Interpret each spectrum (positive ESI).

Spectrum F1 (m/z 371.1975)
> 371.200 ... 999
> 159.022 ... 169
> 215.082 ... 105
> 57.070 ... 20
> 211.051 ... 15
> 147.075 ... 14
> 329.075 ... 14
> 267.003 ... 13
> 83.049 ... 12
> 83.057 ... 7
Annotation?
Low-mass fragments fit 57.070 C4H9+. Candidate ion formulas, none certain: C21H27N2O4+ 0.37. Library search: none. Retention time: 1.3 min.

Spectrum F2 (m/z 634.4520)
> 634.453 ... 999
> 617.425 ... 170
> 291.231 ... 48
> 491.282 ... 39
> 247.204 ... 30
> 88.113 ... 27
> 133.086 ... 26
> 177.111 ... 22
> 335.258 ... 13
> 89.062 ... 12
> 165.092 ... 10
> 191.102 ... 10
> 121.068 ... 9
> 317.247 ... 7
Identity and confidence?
[M+NH4]+ of C33H60O10; best candidate, uncertain: Nonoxynol-9, CCCCCCCCCc1ccc(OCCOCCOCCOCCOCCOCCOCCOCCOCCO)cc1. Class: Phenol ethers. Retention time: 1.3 min.
Peak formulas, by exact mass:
  133.086: C6H13O3+
  165.092: C10H13O2+
  291.231: C19H31O2+
  317.247: C21H33O2+
  335.258: C21H35O3+
  617.425: C33H61O10+ (NH3 lost)
  634.453: C33H64NO10+ (precursor)
Chance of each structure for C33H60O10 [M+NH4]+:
  Nonoxynol-9, CCCCCCCCCc1ccc(OCCOCCOCCOCCOCCOCCOCCOCCOCCO)cc1, p=65%
  CCC(C)CCC(CC)c1ccc(OCCOCCOCCOCCOCCOCCOCCOCCOCCO)cc1, p=7%
  CCC(C)CC(C)(CC)c1ccc(OCCOCCOCCOCCOCCOCCOCCOCCOCCO)cc1, p=6%
  CCCCCCC(C)(C)c1ccc(OCCOCCOCCOCCOCCOCCOCCOCCOCCO)cc1, p=4%
  none of these, p=18%

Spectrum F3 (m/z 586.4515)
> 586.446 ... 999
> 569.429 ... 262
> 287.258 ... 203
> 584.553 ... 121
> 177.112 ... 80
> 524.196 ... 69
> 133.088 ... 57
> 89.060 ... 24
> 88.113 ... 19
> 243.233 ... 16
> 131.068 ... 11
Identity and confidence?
Low-mass fragments fit 89.060 C4H9O2+, 88.113 C5H14N+. No formula scored well. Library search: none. Retention time: 1.4 min.

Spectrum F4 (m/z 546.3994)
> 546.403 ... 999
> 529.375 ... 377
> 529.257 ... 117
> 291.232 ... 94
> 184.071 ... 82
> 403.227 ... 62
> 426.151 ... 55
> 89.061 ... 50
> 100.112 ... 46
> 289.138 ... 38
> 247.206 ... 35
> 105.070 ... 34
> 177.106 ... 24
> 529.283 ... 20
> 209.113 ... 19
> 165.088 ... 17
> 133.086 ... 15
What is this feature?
Best ion formula, uncertain: C29H56NO8+. This spectrum alone may not be enough to confirm it. Retention time: 1.3 min.
Peak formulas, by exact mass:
  105.070: C8H9+
  247.206: C17H27O+
  291.232: C19H31O2+
  529.375: C29H53O8+ (NH3 lost)
  546.403: C29H56NO8+ (precursor)
Chance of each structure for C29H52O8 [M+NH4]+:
  CCCCCCCCCc1ccc(OCCOCCOCCOCCOCCOCCOCCO)cc1, p=22%
  CCCCCCC(C)(C)c1ccc(OCCOCCOCCOCCOCCOCCOCCO)cc1, p=17%
  none of these, p=61%

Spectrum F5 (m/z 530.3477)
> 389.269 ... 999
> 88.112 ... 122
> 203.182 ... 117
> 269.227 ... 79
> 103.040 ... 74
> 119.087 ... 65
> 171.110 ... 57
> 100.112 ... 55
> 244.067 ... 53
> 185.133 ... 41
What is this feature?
Low-mass fragments fit 103.040 C4H7O3+, 100.112 C6H14N+, 88.112 C5H14N+. No formula scored well. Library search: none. Retention time: 1.3 min.

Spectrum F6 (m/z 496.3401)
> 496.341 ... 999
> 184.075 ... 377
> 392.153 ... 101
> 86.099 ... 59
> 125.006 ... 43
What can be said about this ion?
Ion formula C24H51NO7P+; adduct and structure open. Retention time: 1.4 min.

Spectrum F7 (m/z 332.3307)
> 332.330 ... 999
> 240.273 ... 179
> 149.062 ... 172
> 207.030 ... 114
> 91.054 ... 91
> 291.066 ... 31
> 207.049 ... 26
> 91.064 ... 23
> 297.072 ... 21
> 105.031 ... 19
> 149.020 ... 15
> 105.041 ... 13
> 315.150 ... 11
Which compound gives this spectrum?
Best ion formula, uncertain: C23H42N+. This scan alone may not settle the call. Retention time: 1.3 min.

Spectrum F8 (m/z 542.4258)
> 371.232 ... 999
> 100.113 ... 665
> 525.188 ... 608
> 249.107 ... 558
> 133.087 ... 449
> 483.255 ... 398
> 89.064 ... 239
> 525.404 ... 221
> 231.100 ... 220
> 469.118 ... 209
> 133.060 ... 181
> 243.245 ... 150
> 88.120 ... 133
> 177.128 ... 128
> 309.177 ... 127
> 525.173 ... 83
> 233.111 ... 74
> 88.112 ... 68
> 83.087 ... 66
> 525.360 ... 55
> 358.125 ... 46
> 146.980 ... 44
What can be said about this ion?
Best ion formula, uncertain: C27H60NO9+. This spectrum alone may not be enough to confirm it. Retention time: 1.3 min.

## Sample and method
Method: positive ion mode
Run type: pooled QC
Data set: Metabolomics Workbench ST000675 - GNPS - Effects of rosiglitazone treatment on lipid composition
